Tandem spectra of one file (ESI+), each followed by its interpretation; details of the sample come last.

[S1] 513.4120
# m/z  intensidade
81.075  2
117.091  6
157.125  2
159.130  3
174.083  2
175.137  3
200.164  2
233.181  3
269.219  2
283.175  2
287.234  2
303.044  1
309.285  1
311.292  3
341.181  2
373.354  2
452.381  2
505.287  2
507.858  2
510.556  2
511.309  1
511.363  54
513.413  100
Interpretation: Best ion formula, uncertain: C28H58NaO6+. Another ion of the same compound would help confirm this. Elutes at 8.5 min.

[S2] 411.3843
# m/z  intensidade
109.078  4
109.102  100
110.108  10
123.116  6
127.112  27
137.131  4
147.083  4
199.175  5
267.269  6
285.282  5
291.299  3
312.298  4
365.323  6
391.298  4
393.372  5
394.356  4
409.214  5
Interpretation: Composition C26H51O3+; not identified further. This scan alone may not settle the call. Elutes at 8.4 min.

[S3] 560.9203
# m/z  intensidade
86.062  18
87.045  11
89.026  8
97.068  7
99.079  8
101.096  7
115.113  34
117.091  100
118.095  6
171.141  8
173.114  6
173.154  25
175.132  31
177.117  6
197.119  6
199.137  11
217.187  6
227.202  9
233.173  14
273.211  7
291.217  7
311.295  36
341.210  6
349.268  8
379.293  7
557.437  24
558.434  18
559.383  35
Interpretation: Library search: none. Formula: undetermined. By mass alone: 117.091 C6H13O2+, 101.096 C6H13O+. Elutes at 8.5 min.

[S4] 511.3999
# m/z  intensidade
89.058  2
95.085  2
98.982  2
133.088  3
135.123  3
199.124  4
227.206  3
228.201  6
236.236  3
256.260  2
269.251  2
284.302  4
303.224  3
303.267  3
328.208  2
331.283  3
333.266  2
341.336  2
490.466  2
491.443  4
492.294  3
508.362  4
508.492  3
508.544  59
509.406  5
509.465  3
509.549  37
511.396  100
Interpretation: Best ion formula, uncertain: C28H56NaO6+. This scan alone may not settle the call. Elutes at 8.7 min.

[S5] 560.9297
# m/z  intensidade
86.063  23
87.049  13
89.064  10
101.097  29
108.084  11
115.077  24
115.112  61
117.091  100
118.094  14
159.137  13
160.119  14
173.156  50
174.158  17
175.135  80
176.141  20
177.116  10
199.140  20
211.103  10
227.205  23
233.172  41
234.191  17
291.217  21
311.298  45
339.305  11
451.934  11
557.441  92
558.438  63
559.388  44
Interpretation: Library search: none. Formula: undetermined. By mass alone: 115.112 C7H15O+, 101.097 C6H13O+. Elutes at 8.5 min.

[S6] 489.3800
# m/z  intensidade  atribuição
98.986  3
117.094  2
121.061  2
131.070  2
151.096  3
155.138  3
179.098  3
186.121  3
209.224  2
239.165  3
265.060  2
295.210  2
300.040  2
310.376  4
311.211  2
311.247  4
311.295  100  C20H39O2+ loss of C7H14O5
312.265  3
312.299  26
313.304  3
325.316  3
341.319  3
342.313  2
351.327  3
427.185  3
433.232  2
433.299  2
487.337  13
Interpretation: Composition C27H53O7+; not identified further. This scan alone may not settle the call. Confidence 0.91. Elutes at 8.5 min.

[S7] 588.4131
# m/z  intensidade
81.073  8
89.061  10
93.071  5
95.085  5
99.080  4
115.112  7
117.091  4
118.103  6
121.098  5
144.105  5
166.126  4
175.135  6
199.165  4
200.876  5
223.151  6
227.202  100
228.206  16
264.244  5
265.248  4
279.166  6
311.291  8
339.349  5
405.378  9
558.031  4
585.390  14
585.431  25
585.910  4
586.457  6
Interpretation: Best ion formula, uncertain: C31H58NO9+. This scan alone may not settle the call. Elutes at 8.6 min.

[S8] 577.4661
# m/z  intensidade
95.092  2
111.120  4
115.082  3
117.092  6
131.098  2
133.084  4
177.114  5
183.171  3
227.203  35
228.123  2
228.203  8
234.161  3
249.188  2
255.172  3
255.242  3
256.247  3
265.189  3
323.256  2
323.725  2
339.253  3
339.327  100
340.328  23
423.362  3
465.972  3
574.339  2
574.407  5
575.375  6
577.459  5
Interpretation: Best ion formula, uncertain: C32H65O8+. This scan alone may not settle the call. Elutes at 8.6 min.

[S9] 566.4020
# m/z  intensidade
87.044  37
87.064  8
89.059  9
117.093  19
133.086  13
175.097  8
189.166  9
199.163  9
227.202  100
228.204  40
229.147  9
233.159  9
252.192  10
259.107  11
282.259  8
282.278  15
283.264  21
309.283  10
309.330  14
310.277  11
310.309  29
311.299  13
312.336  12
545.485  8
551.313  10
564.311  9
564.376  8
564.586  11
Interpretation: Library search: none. Formula: undetermined. By mass alone: 89.059 C4H9O2+, 87.044 C4H7O2+. Elutes at 8.6 min.

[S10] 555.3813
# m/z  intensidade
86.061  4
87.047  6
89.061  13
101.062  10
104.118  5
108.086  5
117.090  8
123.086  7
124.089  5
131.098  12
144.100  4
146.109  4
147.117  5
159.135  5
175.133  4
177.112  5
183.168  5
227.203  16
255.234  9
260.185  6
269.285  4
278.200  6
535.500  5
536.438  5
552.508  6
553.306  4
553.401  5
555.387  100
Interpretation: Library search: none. Formula: undetermined. By mass alone: 147.117 C11H15+, 104.118 C4H14N3+, 86.061 C4H8NO+. Elutes at 8.5 min.

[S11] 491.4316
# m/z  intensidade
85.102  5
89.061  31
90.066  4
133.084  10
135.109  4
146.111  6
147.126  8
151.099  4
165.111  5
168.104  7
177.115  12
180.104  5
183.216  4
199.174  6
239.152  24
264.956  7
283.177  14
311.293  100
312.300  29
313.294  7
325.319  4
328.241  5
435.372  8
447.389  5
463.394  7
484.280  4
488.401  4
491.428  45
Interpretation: Composition C28H59O6+; not identified further. This scan alone may not settle the call. Much of the strong signal is not assigned to this ion. Elutes at 8.5 min.

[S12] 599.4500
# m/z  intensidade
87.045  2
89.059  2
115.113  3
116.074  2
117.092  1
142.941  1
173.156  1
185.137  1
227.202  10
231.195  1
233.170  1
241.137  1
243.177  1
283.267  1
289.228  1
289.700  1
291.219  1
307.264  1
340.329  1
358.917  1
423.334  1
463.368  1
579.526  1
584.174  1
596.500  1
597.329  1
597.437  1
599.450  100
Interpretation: Best ion formula, uncertain: C32H64NaO8+. This scan alone may not settle the call. Elutes at 8.6 min.

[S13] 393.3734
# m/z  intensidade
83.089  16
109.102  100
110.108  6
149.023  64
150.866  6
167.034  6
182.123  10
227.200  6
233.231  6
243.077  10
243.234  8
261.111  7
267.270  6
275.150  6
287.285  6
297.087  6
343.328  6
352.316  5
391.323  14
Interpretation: Best ion formula, uncertain: C26H49O2+. This scan alone may not settle the call. Elutes at 8.4 min.

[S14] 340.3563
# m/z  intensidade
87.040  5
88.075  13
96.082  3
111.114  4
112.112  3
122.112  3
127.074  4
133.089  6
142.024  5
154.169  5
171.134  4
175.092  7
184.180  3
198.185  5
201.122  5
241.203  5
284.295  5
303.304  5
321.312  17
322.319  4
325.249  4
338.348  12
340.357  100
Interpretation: Composition C22H46NO+; not identified further. This scan alone may not settle the call. Elutes at 8.5 min.

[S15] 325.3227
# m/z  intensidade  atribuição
83.087  6
97.098  3
117.071  2
141.884  4
147.117  2
149.057  3
173.131  2
215.183  2
217.193  2
253.257  2
263.072  2
283.961  1
284.253  3
284.295  100  C18H38NO+ loss of C2H3N
285.293  14
323.318  2
Interpretation: Best ion formula, uncertain: C20H41N2O+. This scan alone may not settle the call. Confidence 0.84. Elutes at 8.5 min.

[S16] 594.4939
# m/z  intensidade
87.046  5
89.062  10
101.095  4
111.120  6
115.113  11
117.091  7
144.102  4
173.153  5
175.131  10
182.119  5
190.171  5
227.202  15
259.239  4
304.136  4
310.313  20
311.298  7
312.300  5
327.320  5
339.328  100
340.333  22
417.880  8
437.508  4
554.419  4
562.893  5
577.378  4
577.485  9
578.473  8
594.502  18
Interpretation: Best ion formula, uncertain: C32H68NO8+. Another ion of the same compound would help confirm this. Much of the strong signal is not assigned to this ion. Elutes at 8.6 min.

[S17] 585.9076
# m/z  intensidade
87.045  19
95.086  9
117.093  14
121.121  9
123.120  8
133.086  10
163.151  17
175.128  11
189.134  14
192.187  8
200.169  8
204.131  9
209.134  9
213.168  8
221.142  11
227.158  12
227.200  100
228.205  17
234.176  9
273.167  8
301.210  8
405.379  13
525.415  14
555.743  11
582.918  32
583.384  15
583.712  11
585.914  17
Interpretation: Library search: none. Formula: undetermined. By mass alone: 95.086 C7H11+, 87.045 C4H7O2+. Elutes at 8.6 min.

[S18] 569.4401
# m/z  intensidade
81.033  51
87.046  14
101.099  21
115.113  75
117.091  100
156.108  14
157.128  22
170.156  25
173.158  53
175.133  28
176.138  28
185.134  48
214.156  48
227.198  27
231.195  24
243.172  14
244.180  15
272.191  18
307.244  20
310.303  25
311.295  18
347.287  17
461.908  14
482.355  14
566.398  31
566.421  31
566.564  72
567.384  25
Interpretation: Best ion formula, uncertain: C33H61O7+. Elutes at 8.5 min.

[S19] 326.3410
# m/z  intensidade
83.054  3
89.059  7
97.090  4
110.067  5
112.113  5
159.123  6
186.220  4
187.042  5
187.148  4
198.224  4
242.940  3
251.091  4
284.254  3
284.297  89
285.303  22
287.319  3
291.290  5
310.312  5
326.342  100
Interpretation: Composition C21H44NO+; not identified further. This scan alone may not settle the call. Elutes at 8.4 min.

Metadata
Organism or sample type: Homo sapiens
Acquired on: maXis
Study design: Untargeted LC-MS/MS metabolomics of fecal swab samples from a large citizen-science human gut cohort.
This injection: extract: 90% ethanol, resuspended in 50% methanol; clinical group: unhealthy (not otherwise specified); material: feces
Data set: AmericanGut3K dataset
